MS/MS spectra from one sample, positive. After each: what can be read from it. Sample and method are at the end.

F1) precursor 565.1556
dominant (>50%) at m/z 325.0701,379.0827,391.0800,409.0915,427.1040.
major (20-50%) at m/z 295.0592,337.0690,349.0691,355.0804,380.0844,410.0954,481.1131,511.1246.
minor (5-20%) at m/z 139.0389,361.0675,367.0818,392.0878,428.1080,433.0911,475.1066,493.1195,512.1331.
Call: Composition C26H29O14+; not identified further. Observed at 3.5 min.

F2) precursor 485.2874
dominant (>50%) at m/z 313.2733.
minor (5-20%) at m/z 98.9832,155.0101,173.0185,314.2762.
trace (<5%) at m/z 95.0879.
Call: A weak lead: LPG 16:0, C22H45O9P, [M+H]+. Estimated probability 0.69. Observed at 7.1 min.
Peak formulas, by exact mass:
- m/z 98.9832 H4O4P+
- m/z 155.0101 C3H8O5P+
- m/z 313.2733 C19H37O3+ (loss of C3H9O6P)

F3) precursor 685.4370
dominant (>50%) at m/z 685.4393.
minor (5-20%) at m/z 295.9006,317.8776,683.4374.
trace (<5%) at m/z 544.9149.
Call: Composition C42H63NaO4P+; not identified further. This ion alone may not settle the call. Observed at 11.7 min.

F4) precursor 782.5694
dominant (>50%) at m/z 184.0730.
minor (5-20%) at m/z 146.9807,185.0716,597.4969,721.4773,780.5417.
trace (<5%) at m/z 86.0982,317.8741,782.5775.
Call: Best ion formula, uncertain: C44H81NO8P+. Likely class: Glycerophospholipids. Estimated probability 0.70. Observed at 10.4 min.
Peak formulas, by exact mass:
- m/z 184.0730 C5H15NO4P+

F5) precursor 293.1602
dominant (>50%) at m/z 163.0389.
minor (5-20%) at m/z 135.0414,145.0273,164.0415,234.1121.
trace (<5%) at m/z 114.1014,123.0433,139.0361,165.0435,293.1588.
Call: Tentatively Caffeoylagmatine, NC(N)=NCCCCNC(=O)C=Cc1ccc(O)c(O)c1 (C14H20N4O3, [M+H]+). Estimated probability 0.53. Observed at 1.8 min.
Peak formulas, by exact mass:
- m/z 114.1014 C5H12N3+ (loss of C9H9NO3)
- m/z 123.0433 C7H7O2+ (loss of C7H14N4O)
- m/z 135.0414 C6H5N3O+•
- m/z 145.0273 C9H5O2+ (loss of C5H16N4O)
- m/z 163.0389 C9H7O3+ (loss of C5H14N4)
- m/z 234.1121 C13H16NO3+ (loss of CH5N3)
- m/z 293.1588 precursor
Ranked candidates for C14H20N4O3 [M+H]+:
- Caffeoylagmatine, NC(N)=NCCCCNC(=O)C=Cc1ccc(O)c(O)c1 53%
- NCCCCN=C(N)NC(=O)C=Cc1ccc(O)c(O)c1 4%
- not listed 43%

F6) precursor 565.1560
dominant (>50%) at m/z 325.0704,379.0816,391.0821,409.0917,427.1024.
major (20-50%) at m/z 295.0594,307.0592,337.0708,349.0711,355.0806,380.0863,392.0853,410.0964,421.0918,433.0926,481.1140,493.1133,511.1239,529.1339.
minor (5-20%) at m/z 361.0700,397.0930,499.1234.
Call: Composition C26H29O14+; not identified further. Estimated probability 1.00. Observed at 3.5 min.
Peak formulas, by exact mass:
- m/z 295.0594 C17H11O5+
- m/z 307.0592 C18H11O5+
- m/z 325.0704 C18H13O6+
- m/z 337.0708 C19H13O6+
- m/z 355.0806 C19H15O7+
- m/z 397.0930 C21H17O8+ (loss of C5H12O6)
- m/z 421.0918 C23H17O8+ (loss of C3H12O6)
- m/z 427.1024 C22H19O9+ (loss of C4H10O5)
- m/z 433.0926 C24H17O8+ (loss of C2H12O6)
- m/z 481.1140 C25H21O10+ (loss of CH8O4)
- m/z 493.1133 C26H21O10+ (loss of H8O4)
- m/z 499.1234 C25H23O11+ (loss of CH6O3)
- m/z 511.1239 C26H23O11+ (loss of 3 H2O)
- m/z 529.1339 C26H25O12+ (loss of 2 H2O)

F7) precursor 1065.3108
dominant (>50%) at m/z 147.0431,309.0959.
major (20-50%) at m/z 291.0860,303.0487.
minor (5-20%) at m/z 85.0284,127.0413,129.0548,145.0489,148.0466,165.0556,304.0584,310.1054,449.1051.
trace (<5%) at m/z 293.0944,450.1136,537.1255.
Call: Tentatively CC1OC(Oc2cc(O)c3c(=O)c(OC4OC(COC5OC(C)C(OC(=O)C=Cc6ccc(O)cc6)C(OC6OC(CO)C(O)C(O)C6O)C5O)C(O)C(O)C4O)c(-c4ccc(O)c(O)c4)oc3c2)C(O)C(O)C1O or a related isomer (C48H56O27, [M+H]+). Likely class: Flavonoids. Estimated probability 0.53. Observed at 4.4 min.
Peak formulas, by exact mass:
- m/z 85.0284 C4H5O2+
- m/z 129.0548 C6H9O3+
- m/z 145.0489 C6H9O4+
- m/z 147.0431 C9H7O2+
- m/z 291.0860 C15H15O6+
- m/z 293.0944 C22H13O+
- m/z 303.0487 C15H11O7+
- m/z 309.0959 C15H17O7+
- m/z 449.1051 C21H21O11+

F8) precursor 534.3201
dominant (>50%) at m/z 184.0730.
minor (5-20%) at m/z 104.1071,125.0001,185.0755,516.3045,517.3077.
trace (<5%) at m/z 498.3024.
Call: A weak lead: LPC 18:3;O, C26H48NO8P, [M+H]+. Estimated probability 0.50. Observed at 5.5 min.
Peak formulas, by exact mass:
- m/z 104.1071 C5H14NO+
- m/z 125.0001 C2H6O4P+
- m/z 184.0730 C5H15NO4P+
- m/z 516.3045 C26H47NO7P+ (loss of H2O)

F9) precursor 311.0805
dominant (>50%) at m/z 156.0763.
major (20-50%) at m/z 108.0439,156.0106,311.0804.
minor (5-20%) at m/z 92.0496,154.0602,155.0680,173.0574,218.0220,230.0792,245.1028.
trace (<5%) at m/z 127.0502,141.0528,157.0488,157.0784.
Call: Likely Sulfadimethoxine, COc1cc(NS(=O)(=O)c2ccc(N)cc2)nc(OC)n1 (C12H14N4O4S, [M+H]+). Estimated probability 0.79. Observed at 4.3 min.
Peak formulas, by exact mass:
- m/z 92.0496 C6H6N+ (*c1ccc(N)cc1)
- m/z 108.0439 C6H6NO+
- m/z 154.0602 C6H8N3O2+ (*Nc1cc(OC)nc(OC)n1)
- m/z 156.0106 C6H6NO2S+ (*S(=O)(=O)c1ccc(N)cc1)
- m/z 156.0763 C6H10N3O2+ (*Nc1cc(OC)nc(OC)n1)
- m/z 218.0220 C6H8N3O4S+ (*S(=O)(=O)Nc1cc(OC)nc(OC)n1)
- m/z 245.1028 C12H13N4O2+ (loss of H2O2S)
- m/z 311.0804 precursor
Ranked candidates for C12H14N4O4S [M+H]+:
- Sulfadimethoxine, COc1cc(NS(=O)(=O)c2ccc(N)cc2)nc(OC)n1 79%
- sulphamoprine, COc1cc(OC)nc(NS(=O)(=O)c2ccc(N)cc2)n1 9%
- Sulfadoxine, COc1ncnc(NS(=O)(=O)c2ccc(N)cc2)c1OC 5%
- not listed 7%

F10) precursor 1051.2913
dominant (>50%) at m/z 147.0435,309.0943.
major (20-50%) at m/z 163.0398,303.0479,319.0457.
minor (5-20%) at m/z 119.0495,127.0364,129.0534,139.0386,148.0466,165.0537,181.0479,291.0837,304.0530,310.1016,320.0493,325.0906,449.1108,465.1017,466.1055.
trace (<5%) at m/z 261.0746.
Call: C47H55O27+; most likely C47H54O27 as [M+H]+. No structure assigned. Estimated probability 0.91. Observed at 4.2 min.
Peak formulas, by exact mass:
- m/z 119.0495 C8H7O+
- m/z 129.0534 C6H9O3+
- m/z 139.0386 C7H7O3+
- m/z 147.0435 C9H7O2+
- m/z 165.0537 C9H9O3+
- m/z 181.0479 C9H9O4+
- m/z 261.0746 C14H13O5+
- m/z 291.0837 C15H15O6+
- m/z 303.0479 C15H11O7+
- m/z 309.0943 C15H17O7+
- m/z 310.1016 C15H18O7+•
- m/z 319.0457 C15H11O8+
- m/z 325.0906 C15H17O8+
- m/z 449.1108 C14H25O16+
- m/z 465.1017 C21H21O12+
Ranked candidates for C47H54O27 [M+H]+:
- Camelliquercetiside A, CC1OC(OCC2OC(Oc3c(-c4ccc(O)c(O)c4)oc4cc(O)cc(O)c4c3=O)C(OC(=O)C=Cc3ccc(O)cc3)C(OC3OCC(O)C(O)C3O)C2O)C(O)C(OC2OC(CO)C(O)C(O)C2O)C1O 11%
- not listed 89%

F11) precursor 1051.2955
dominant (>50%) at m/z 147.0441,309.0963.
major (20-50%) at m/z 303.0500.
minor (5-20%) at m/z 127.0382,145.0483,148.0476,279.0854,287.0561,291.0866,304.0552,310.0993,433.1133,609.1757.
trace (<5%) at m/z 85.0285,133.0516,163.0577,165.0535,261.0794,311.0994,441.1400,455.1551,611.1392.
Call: C47H55O27+; most likely C47H54O27 as [M+H]+. No structure assigned. Estimated probability 0.95. Observed at 4.4 min.
Peak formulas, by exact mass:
- m/z 127.0382 C6H7O3+
- m/z 145.0483 C6H9O4+
- m/z 147.0441 C9H7O2+
- m/z 165.0535 C9H9O3+
- m/z 279.0854 C14H15O6+
- m/z 287.0561 C15H11O6+
- m/z 291.0866 C15H15O6+
- m/z 303.0500 C15H11O7+
- m/z 309.0963 C15H17O7+
- m/z 433.1133 C21H21O10+
- m/z 441.1400 C20H25O11+
Ranked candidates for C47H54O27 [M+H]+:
- Camelliquercetiside A, CC1OC(OCC2OC(Oc3c(-c4ccc(O)c(O)c4)oc4cc(O)cc(O)c4c3=O)C(OC(=O)C=Cc3ccc(O)cc3)C(OC3OCC(O)C(O)C3O)C2O)C(O)C(OC2OC(CO)C(O)C(O)C2O)C1O 11%
- not listed 89%

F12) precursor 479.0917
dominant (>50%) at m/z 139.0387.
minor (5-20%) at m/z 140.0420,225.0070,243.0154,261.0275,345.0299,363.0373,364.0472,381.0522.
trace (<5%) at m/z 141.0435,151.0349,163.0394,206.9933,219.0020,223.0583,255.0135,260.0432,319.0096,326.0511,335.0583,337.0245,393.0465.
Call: No formula scored well. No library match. Observed at 1.5 min.

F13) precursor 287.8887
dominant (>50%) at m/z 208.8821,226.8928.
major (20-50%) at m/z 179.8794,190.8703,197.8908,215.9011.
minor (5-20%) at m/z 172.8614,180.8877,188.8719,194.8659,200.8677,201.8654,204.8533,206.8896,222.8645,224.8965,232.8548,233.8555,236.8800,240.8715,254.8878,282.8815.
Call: Reads as inorganic or metal-containing ion. Estimated probability 0.80. Observed at 13.3 min.

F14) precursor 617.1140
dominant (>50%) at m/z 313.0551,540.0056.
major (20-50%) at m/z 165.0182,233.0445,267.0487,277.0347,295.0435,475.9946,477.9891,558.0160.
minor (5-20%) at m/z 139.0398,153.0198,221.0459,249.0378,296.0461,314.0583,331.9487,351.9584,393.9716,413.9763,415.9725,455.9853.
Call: C28H25O16+; most likely C28H24O16 as [M+H]+. No structure assigned. Some main peaks are unassigned, so the spectrum may be mixed. Observed at 3.0 min.

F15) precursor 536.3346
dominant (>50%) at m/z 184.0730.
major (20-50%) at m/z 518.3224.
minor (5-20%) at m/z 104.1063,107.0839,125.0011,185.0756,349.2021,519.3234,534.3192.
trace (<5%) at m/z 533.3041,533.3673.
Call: C26H51NO8P+; most likely C26H50NO8P as [M+H]+. No structure assigned. Estimated probability 0.78. Observed at 5.8 min.
Peak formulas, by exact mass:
- m/z 104.1063 C5H14NO+
- m/z 184.0730 C5H15NO4P+
- m/z 518.3224 C26H49NO7P+ (loss of H2O)

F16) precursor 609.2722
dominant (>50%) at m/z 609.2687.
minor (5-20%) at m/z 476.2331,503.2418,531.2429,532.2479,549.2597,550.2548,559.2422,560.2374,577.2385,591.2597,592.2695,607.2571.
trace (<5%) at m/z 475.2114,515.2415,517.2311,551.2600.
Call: Best ion formula, uncertain: C35H37N4O6+. This scan alone may not settle the call. Estimated probability 0.84. Observed at 8.4 min.
Peak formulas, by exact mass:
- m/z 476.2331 C31H30N3O2+ (loss of C4H7NO4)
- m/z 517.2311 C30H33N2O6+ (loss of C5H4N2)
- m/z 549.2597 C34H35N3O4+•
- m/z 560.2374 C34H32N4O4+•
- m/z 577.2385 C34H33N4O5+ (loss of CH4O)
- m/z 591.2597 C35H35N4O5+ (loss of H2O)
- m/z 592.2695 C35H36N4O5+•
- m/z 609.2687 precursor

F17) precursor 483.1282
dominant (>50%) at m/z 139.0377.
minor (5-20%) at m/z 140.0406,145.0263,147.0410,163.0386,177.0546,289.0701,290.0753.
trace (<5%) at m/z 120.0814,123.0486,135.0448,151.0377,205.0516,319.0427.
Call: Tentatively Epigallocatechin-3-O-ferulate, COc1cc(C=CC(=O)OC2Cc3c(O)cc(O)cc3OC2c2cc(O)c(O)c(O)c2)ccc1O or a related isomer (C25H22O10, [M+H]+). Estimated probability 0.52. Observed at 4.2 min.
Peak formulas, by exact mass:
- m/z 135.0448 C8H7O2+
- m/z 139.0377 C7H7O3+
- m/z 151.0377 C8H7O3+
- m/z 163.0386 C9H7O3+
- m/z 177.0546 C10H9O3+
- m/z 289.0701 C15H13O6+ (loss of C10H10O4)
Ranked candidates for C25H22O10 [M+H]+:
- Epigallocatechin-3-O-ferulate, COc1cc(C=CC(=O)OC2Cc3c(O)cc(O)cc3OC2c2cc(O)c(O)c(O)c2)ccc1O 36%
- not listed 64%

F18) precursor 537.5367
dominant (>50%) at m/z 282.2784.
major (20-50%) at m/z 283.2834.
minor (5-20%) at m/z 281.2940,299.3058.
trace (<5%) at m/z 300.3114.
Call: Tentatively N-[2-(hexadecanoylamino)ethyl]hexadecanamide, CCCCCCCCCCCCCCCC(=O)NCCNC(=O)CCCCCCCCCCCCCCC or a related isomer (C34H68N2O2, [M+H]+). Likely class: Fatty Acyls. Estimated probability 0.68. Observed at 12.0 min.
Peak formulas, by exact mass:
- m/z 281.2940 C18H37N2+
- m/z 282.2784 C18H36NO+
- m/z 299.3058 C18H39N2O+
Ranked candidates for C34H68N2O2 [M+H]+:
- N-[2-(hexadecanoylamino)ethyl]hexadecanamide, CCCCCCCCCCCCCCCC(=O)NCCNC(=O)CCCCCCCCCCCCCCC 68%
- not listed 32%

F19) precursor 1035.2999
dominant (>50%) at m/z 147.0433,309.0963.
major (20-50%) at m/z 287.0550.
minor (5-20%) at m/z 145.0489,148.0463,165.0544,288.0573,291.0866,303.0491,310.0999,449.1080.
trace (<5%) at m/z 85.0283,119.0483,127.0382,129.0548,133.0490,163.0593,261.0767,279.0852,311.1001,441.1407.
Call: Tentatively CC1OC(OCC2OC(Oc3c(-c4ccc(O)cc4)oc4cc(O)cc(O)c4c3=O)C(OC(=O)C=Cc3ccc(O)cc3)C(OC3OCC(O)C(O)C3O)C2O)C(O)C(OC2OC(CO)C(O)C(O)C2O)C1O or a related isomer (C47H54O26, [M+H]+). Likely class: Flavonoids. Estimated probability 0.53. Observed at 4.5 min.
Peak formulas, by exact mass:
- m/z 85.0283 C4H5O2+
- m/z 127.0382 C6H7O3+
- m/z 145.0489 C6H9O4+
- m/z 147.0433 C9H7O2+
- m/z 165.0544 C9H9O3+
- m/z 279.0852 C14H15O6+
- m/z 287.0550 C15H11O6+
- m/z 291.0866 C15H15O6+
- m/z 303.0491 C15H11O7+
- m/z 309.0963 C15H17O7+
- m/z 449.1080 C21H21O11+
Ranked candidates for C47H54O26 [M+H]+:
- CC1OC(OCC2OC(Oc3c(-c4ccc(O)cc4)oc4cc(O)cc(O)c4c3=O)C(OC(=O)C=Cc3ccc(O)cc3)C(OC3OCC(O)C(O)C3O)C2O)C(O)C(OC2OC(CO)C(O)C(O)C2O)C1O 40%
- CC1OC(OCC2OC(Oc3c(-c4ccc(O)cc4)oc4cc(O)cc(O)c4c3=O)C(OC(=O)C=Cc3ccc(O)cc3)C(OC3OC(CO)C(O)C(O)C3O)C2O)C(O)C(OC2OCC(O)C(O)C2O)C1O (in silico) 4%
- not listed 56%

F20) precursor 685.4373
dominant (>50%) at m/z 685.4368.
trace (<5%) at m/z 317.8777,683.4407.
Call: Best ion formula, uncertain: C42H63NaO4P+. This ion alone may not settle the call. Observed at 11.7 min.

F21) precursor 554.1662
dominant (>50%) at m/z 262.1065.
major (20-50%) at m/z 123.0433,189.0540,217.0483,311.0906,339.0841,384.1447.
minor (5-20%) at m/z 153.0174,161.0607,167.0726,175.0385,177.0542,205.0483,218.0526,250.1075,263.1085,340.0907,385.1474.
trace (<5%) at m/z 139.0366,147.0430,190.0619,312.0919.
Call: Tentatively Purines I-IV gallate, CCN1C(=O)CCC1c1c(O)cc(O)c2c1OC(c1ccc(O)c(O)c1)C(OC(=O)c1cc(O)c(O)c(O)c1)C2 (C28H27NO11, [M+H]+). Estimated probability 0.68. Observed at 4.0 min.
Peak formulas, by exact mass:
- m/z 123.0433 C7H7O2+
- m/z 147.0430 C9H7O2+
- m/z 153.0174 C7H5O4+
- m/z 175.0385 C10H7O3+
- m/z 177.0542 C10H9O3+
- m/z 189.0540 C11H9O3+
- m/z 205.0483 C11H9O4+
- m/z 217.0483 C12H9O4+
- m/z 250.1075 C13H16NO4+
- m/z 262.1065 C14H16NO4+
- m/z 311.0906 C18H15O5+
- m/z 339.0841 C19H15O6+
- m/z 384.1447 C21H22NO6+ (loss of C7H6O5)
Ranked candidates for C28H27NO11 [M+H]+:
- Purines I-IV gallate, CCN1C(=O)CCC1c1c(O)cc(O)c2c1OC(c1ccc(O)c(O)c1)C(OC(=O)c1cc(O)c(O)c(O)c1)C2 68%
- not listed 32%

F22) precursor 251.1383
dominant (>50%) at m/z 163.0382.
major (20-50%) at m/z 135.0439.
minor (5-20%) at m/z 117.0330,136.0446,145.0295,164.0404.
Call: Likely Caffeoyl putrescin, NCCCCNC(=O)C=Cc1ccc(O)c(O)c1 (C13H18N2O3, [M+H]+). Likely class: Cinnamic acids and derivatives. Estimated probability 0.88. Observed at 0.7 min.
Peak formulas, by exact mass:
- m/z 117.0330 C8H5O+ (loss of C5H14N2O2)
- m/z 135.0439 C8H7O2+ (*C=Cc1ccc(O)c(O)c1)
- m/z 163.0382 C9H7O3+ caffeoyl acylium
Ranked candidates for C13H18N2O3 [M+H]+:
- Caffeoyl putrescin, NCCCCNC(=O)C=Cc1ccc(O)c(O)c1 88%
- not listed 12%

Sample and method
Source given for the study: food metagenome
Instrument: maXis
Preparation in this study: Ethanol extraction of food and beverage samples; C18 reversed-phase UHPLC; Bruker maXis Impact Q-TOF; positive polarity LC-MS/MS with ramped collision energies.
Material: food and beverage
Method: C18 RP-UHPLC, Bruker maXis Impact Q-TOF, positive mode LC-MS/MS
Extract: ethanol
Project: Global Foodomics dataset 3500
Keywords: food
